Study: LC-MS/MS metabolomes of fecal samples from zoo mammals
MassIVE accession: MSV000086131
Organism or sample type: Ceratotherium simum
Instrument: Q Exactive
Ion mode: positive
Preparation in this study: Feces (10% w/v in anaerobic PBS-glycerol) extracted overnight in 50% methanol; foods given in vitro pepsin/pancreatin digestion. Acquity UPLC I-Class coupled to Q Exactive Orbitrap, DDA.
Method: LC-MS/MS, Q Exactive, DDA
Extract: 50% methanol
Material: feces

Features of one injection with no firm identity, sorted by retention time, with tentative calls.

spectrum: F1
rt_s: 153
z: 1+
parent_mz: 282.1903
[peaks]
89.060(0.08) (C4H9O2+)
100.076(0.09)
101.060(0.30) (C5H9O2+)
118.086(1.00)
145.086(0.21) (C7H13O3+)
165.055(0.65)
182.082(0.03)
241.068(0.14)
ID: Composition C12H28NO6+; not identified further. A better scan would help confirm this.

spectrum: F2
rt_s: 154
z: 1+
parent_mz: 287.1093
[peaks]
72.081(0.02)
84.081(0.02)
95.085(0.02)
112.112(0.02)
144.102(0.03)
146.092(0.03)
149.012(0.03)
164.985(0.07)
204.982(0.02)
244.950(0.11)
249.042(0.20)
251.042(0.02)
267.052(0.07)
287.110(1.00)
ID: Losses from the precursor: C2H8NO4P to 146.092. Small ions: 146.092 C5H12N3O2+, 112.112 C7H14N+, 95.085 C7H11+, 84.081 C5H10N+, 72.081 C4H10N+.

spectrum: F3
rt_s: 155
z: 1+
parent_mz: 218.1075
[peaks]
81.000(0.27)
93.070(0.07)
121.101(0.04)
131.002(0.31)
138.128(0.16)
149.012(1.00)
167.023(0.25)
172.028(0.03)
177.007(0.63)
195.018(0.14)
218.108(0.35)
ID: Small ions: 138.128 C9H16N+, 93.070 C7H9+.
